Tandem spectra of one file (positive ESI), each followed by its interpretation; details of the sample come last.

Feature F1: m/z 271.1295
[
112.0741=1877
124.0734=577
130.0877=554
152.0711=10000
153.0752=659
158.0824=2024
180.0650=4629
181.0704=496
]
Ion C12H19N2O5+, likely [M+H]+ of C12H18N2O5; structure open. Class: Carboxylic acids and derivatives. Elutes at 1.3 min.
Peak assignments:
- m/z 152.0711 C8H10NO2+
- m/z 180.0650 C9H10NO3+ (loss of C3H9NO2)
Ranked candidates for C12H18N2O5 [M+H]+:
- C#CCC(NC(=O)CCC(NCC)C(=O)O)C(=O)O (in silico), p=0.13
- C#CCC(NC(=O)CCC(C(=O)O)N(C)C)C(=O)O (in silico), p=0.05
- other, p=0.82

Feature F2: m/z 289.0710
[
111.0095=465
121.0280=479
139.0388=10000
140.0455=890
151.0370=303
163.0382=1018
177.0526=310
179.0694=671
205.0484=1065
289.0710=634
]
Composition C15H13O6+; not identified further. A better scan would help confirm this. Elutes at 1.5 min.
Peak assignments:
- m/z 121.0280 C7H5O2+
- m/z 139.0388 C7H7O3+
- m/z 163.0382 C9H7O3+
- m/z 289.0710 C15H13O6+ precursor
Ranked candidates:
- Epigallocatechin, Oc1cc(O)c2c(c1)OC(c1cc(O)c(O)c(O)c1)C(O)C2 as [M+H-H2O]+, p=0.30
- O=C1C=CC(C2Oc3cc(O)cc(O)c3CC2O)=CC1=O as [M+H]+, p=0.09
- other, p=0.61

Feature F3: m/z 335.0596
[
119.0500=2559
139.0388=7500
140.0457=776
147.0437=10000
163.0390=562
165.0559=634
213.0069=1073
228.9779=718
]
By mass alone: 140.0457 C5H6N3O2+, 139.0388 C7H7O3+. Elutes at 1.5 min.

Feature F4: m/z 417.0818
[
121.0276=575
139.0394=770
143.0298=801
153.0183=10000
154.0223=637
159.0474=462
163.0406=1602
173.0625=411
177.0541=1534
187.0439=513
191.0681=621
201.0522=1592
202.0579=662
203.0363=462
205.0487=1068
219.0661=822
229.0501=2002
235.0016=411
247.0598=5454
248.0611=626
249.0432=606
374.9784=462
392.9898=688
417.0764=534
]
Tentative composition C20H17O10+. A better scan would help confirm this. Elutes at 3.6 min.
Peak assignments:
- m/z 121.0276 C7H5O2+
- m/z 139.0394 C7H7O3+
- m/z 153.0183 C7H5O4+
- m/z 177.0541 C10H9O3+
- m/z 219.0661 C12H11O4+
- m/z 229.0501 C13H9O4+
- m/z 247.0598 C13H11O5+

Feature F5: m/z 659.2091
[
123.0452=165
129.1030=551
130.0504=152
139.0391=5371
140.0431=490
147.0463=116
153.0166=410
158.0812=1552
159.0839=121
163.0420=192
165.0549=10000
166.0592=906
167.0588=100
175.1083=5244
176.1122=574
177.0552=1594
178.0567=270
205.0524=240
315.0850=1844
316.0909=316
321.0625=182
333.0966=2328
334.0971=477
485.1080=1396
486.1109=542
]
Tentative composition C31H35N2O14+. Elutes at 3.8 min.
Peak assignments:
- m/z 129.1030 C6H13N2O+
- m/z 139.0391 C7H7O3+
- m/z 158.0812 C7H12NO3+
- m/z 165.0549 C9H9O3+
- m/z 175.1083 C7H15N2O3+
- m/z 177.0552 C10H9O3+
- m/z 333.0966 C17H17O7+
- m/z 485.1080 C24H21O11+

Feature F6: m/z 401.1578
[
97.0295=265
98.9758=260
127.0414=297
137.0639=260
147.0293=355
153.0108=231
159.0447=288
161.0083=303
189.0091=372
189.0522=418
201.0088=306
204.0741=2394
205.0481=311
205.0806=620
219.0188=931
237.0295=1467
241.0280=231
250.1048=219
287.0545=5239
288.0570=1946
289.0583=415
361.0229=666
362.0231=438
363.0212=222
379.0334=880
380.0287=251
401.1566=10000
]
Tentative composition C20H26NaO7+. Another ion of the same compound would help confirm this. Elutes at 3.8 min.

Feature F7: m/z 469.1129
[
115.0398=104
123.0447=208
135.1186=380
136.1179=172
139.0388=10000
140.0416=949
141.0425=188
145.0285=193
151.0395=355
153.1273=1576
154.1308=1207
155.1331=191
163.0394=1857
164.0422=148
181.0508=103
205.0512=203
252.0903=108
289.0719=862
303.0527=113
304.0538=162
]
[M+H]+ of C24H20O10; best candidate, uncertain: Epigallocatechin 3-O-caffeate, O=C(C=Cc1ccc(O)c(O)c1)OC1Cc2c(O)cc(O)cc2OC1c1cc(O)c(O)c(O)c1. Class: Flavonoids. Elutes at 3.9 min.
Peak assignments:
- m/z 139.0388 C7H7O3+
- m/z 163.0394 C9H7O3+
- m/z 289.0719 C15H13O6+
Ranked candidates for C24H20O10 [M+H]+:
- Epigallocatechin 3-O-caffeate, O=C(C=Cc1ccc(O)c(O)c1)OC1Cc2c(O)cc(O)cc2OC1c1cc(O)c(O)c(O)c1, p=0.52
- other, p=0.48

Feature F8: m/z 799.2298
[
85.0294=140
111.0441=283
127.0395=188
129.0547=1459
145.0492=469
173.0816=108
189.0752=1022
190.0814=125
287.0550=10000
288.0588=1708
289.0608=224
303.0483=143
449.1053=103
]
Tentatively CC(=O)OC1C(C)OC(OCC2OC(Oc3c(-c4ccc(O)cc4)oc4cc(O)cc(O)c4c3=O)C(O)C(O)C2O)C(O)C1OC1OC(CO)C(O)C(O)C1O or a related isomer (C35H42O21, [M+H]+). Class: Flavonoids. Elutes at 3.9 min.
Peak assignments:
- m/z 129.0547 C6H9O3+
- m/z 145.0492 C6H9O4+
- m/z 189.0752 C8H13O5+
- m/z 287.0550 C15H11O6+

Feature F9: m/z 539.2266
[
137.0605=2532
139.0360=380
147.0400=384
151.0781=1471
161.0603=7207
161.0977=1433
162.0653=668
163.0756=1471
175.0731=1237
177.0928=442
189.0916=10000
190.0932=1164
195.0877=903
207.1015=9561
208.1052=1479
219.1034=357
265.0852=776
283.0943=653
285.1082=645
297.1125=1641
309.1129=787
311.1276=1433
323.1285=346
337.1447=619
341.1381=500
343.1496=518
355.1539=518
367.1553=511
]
Tentative composition C30H35O9+. Elutes at 4.0 min.
Peak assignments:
- m/z 137.0605 C8H9O2+
- m/z 161.0603 C10H9O2+
- m/z 163.0756 C10H11O2+
- m/z 189.0916 C12H13O2+
- m/z 207.1015 C12H15O3+
- m/z 297.1125 C18H17O4+
- m/z 309.1129 C19H17O4+
- m/z 311.1276 C19H19O4+
- m/z 337.1447 C21H21O4+
- m/z 341.1381 C20H21O5+
- m/z 343.1496 C27H19+
- m/z 355.1539 C21H23O5+
- m/z 367.1553 C22H23O5+
Ranked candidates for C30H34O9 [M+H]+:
- COc1cc(C2Oc3c(OC)cc(C4Oc5c(OC)cc(CCCO)cc5C4CO)cc3C2CO)ccc1O, p=0.10
- COc1cc(C(Oc2ccc(C=CCO)cc2OC)C(CO)Oc2ccc(C=CCO)cc2OC)ccc1O, p=0.10
- other, p=0.80

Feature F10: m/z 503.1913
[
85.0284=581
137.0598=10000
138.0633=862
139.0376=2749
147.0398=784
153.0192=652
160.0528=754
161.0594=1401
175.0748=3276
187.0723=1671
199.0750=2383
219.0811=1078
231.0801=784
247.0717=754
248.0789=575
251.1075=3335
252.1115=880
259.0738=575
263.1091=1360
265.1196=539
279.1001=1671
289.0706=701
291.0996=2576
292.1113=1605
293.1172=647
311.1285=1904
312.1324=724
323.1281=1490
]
Tentatively Dehydrodiconiferyl alcohol 4-O-beta-D-glucopyranoside, COc1cc(C2Oc3c(OC)cc(C=CCO)cc3C2CO)ccc1OC1OC(CO)C(O)C(O)C1O or a related isomer (C26H32O11, [M+H-H2O]+). Class: 2-arylbenzofuran flavonoids. Elutes at 4.1 min.
Peak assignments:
- m/z 85.0284 C4H5O2+
- m/z 137.0598 C8H9O2+
- m/z 153.0192 C7H5O4+
- m/z 161.0594 C10H9O2+
- m/z 175.0748 C11H11O2+
- m/z 199.0750 C13H11O2+
- m/z 219.0811 C16H11O+
- m/z 231.0801 C17H11O+
- m/z 251.1075 C17H15O2+
- m/z 289.0706 C15H13O6+
- m/z 311.1285 C19H19O4+
- m/z 323.1281 C20H19O4+
Ranked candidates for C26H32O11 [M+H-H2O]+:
- Dehydrodiconiferyl alcohol 4-O-beta-D-glucopyranoside, COc1cc(C2Oc3c(OC)cc(C=CCO)cc3C2CO)ccc1OC1OC(CO)C(O)C(O)C1O, p=0.62
- COc1cc(C2Oc3c(OC)cc(C=CCOC4OC(CO)C(O)C(O)C4O)cc3C2CO)ccc1O, p=0.04
- other, p=0.34

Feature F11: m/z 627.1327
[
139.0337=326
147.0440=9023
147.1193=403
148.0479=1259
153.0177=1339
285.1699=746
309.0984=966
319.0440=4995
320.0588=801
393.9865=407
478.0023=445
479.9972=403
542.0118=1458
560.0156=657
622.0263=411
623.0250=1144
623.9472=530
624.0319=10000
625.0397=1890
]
Ion C30H27O15+, likely [M+H]+ of C30H26O15; structure open. Much of the strong signal is not assigned to this ion. Elutes at 4.3 min.

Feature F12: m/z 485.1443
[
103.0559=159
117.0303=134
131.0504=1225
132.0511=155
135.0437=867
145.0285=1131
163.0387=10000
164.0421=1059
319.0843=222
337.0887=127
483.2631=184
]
Tentatively O=C(C=Cc1ccccc1)OC1CC(O)(C(=O)O)CC(OC(=O)C=Cc2ccc(O)c(O)c2)C1O or a related isomer (C25H24O10, [M+H]+). Class: Organooxygen compounds. Elutes at 4.9 min.
Peak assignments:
- m/z 135.0437 C8H7O2+
- m/z 145.0285 C9H5O2+
- m/z 163.0387 C9H7O3+
Ranked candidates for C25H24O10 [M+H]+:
- O=C(C=Cc1ccccc1)OC1CC(O)(C(=O)O)CC(OC(=O)C=Cc2ccc(O)c(O)c2)C1O, p=0.36
- O=C(C=Cc1ccc(O)c(O)c1)OC1CC(O)(C(=O)O)CC(O)C1OC(=O)C=Cc1ccccc1 (in silico), p=0.06
- O=C(C=Cc1ccccc1)OC1CC(O)(C(=O)O)CC(O)C1OC(=O)C=Cc1ccc(O)c(O)c1 (in silico), p=0.06
- other, p=0.52

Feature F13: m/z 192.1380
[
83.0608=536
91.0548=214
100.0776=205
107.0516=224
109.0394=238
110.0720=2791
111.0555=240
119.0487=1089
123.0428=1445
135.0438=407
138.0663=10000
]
Tentative composition C12H18NO+. Much of the strong signal is not assigned to this ion. Elutes at 5.3 min.

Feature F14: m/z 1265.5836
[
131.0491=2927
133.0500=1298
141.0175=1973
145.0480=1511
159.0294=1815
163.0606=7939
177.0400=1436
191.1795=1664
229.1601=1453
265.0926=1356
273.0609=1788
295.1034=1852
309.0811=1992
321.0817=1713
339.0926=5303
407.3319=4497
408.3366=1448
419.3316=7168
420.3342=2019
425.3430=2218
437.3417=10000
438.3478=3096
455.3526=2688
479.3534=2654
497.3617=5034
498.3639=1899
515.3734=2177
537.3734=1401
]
By mass alone: 163.0606 C6H11O5+, 159.0294 C6H7O5+, 133.0500 C5H9O4+. Often a marker: 163.0606 (hexose oxonium); isomers are possible. Elutes at 6.1 min.

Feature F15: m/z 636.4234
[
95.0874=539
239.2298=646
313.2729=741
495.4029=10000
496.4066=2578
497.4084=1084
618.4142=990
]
Composition C32H63NO9P+; not identified further. Elutes at 8.4 min.

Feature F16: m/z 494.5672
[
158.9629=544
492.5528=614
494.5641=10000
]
Composition C34H72N+; not identified further. A better scan would help confirm this. Elutes at 12.8 min.

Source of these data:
Source given for the study: food metagenome
Acquired on: maXis
Sample metadata: material: food and beverage; extract: ethanol; method: C18 RP-UHPLC, Bruker maXis Impact Q-TOF, positive mode LC-MS/MS
Data set: Global Foodomics dataset 3500
Tags: food
